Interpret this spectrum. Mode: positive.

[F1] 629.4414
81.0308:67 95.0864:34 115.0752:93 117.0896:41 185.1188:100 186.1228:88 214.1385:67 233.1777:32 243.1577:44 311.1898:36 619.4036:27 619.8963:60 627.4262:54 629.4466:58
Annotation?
Low-mass fragments fit 95.0864 C7H11+. RT = 7.8 min

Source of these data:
Source: Homo sapiens
Instrument: maXis
Preparation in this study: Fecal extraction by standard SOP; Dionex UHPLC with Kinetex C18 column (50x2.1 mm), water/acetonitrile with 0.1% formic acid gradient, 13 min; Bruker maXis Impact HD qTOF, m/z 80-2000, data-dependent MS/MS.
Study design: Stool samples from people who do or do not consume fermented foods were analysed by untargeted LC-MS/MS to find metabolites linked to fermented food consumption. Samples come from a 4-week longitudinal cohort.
Material: feces
Dataset: Danone fermentation study
Keywords: fecal, fermentation, fermented foods
Repository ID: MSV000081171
